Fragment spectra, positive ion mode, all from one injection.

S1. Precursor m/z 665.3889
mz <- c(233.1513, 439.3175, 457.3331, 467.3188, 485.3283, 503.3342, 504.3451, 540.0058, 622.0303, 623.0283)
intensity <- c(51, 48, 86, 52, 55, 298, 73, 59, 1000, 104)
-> Tentative composition C36H57O11+. Another ion of the same compound would help confirm this. Some main peaks are unassigned, so the spectrum may be mixed. Retention 4.6 min.

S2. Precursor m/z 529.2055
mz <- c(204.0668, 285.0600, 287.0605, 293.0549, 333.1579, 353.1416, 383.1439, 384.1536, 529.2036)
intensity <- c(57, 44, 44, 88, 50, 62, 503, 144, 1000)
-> Tentative formulas, best first: C23H33N2O12+ (score 0.10, explains 100%). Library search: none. Retention 4.1 min.

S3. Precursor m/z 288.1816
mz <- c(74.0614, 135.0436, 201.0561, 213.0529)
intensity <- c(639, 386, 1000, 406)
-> Tentative composition C14H26NO5+. Another ion of the same compound would help confirm this. Retention 3.6 min.

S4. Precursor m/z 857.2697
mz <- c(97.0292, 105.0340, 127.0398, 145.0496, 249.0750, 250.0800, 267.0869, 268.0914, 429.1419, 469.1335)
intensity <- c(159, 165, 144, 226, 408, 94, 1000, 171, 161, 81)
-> Tentative composition C38H49O22+. Retention 1.7 min.
Peak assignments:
  429.1419 C19H25O11+
  267.0869 C13H15O6+
  249.0750 C13H13O5+
  145.0496 C6H9O4+
  127.0398 C6H7O3+
  105.0340 C7H5O+
  97.0292 C5H5O2+

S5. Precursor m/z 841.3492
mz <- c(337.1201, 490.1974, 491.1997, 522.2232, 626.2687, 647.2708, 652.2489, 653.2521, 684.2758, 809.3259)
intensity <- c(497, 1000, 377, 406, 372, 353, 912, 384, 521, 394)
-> [M+H]+ of C41H52N4O15; a weak lead is COC(=O)C1C(=O)c2c([nH]c(Cc3[nH]c(C=O)c(C)c3CCOC3OC(CO)C(O)C(O)C3O)c2C)C1c1[nH]c(CC2NC(=O)C(C(O)CO)=C2C)c(C)c1CCC(=O)O or something close to it. Class: Tetrapyrroles and derivatives. Retention 3.9 min.
Possible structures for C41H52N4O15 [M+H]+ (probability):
  COC(=O)C1C(=O)c2c([nH]c(Cc3[nH]c(C=O)c(C)c3CCOC3OC(CO)C(O)C(O)C3O)c2C)C1c1[nH]c(CC2NC(=O)C(C(O)CO)=C2C)c(C)c1CCC(=O)O (69%)
  other (31%)
Peak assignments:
  809.3259 C40H49N4O14+ loss of CH4O

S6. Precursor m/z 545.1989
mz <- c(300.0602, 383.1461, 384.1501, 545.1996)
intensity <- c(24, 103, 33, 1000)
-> Tentative composition C26H34NaO11+. This scan alone may not settle the call. Retention 3.8 min.
Peak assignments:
  545.1996 C26H34NaO11+ precursor
  383.1461 C20H24NaO6+
  300.0602 C14H13NaO6+•

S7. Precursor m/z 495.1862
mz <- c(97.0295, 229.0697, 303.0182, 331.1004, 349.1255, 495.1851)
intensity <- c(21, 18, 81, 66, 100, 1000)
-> Tentative composition C22H32NaO11+. Retention 4.0 min.
Possible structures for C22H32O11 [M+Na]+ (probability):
  Eugenol rutinoside, C=CCc1ccc(OC2OC(COC3OC(C)C(O)C(O)C3O)C(O)C(O)C2O)c(OC)c1 (33%)
  CC=Cc1ccc(OC2OC(COC3OC(C)C(O)C(O)C3O)C(O)C(O)C2O)c(OC)c1 (9%)
  C=CCc1ccc(OC2OC(CO)C(O)C(O)C2OC2OC(C)C(O)C(O)C2O)c(OC)c1 (6%)
  other (52%)
Peak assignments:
  495.1851 C22H32NaO11+ precursor
  349.1255 C16H22NaO7+
  331.1004 C12H20NaO9+
  229.0697 C8H14NaO6+
  97.0295 C5H5O2+

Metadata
Source given for the study: food metagenome
Instrument: maXis
Sample metadata: food category: food_source_plant; setting: solid material, frozen; material: Raspberries_red_raw; method: C18 reverse phase UHPLC, ESI positive, Bruker maXis impact HD; extract: ethanol-water (19:1)
Project: GFOP - Food - Beverage - Data set 1
Keywords: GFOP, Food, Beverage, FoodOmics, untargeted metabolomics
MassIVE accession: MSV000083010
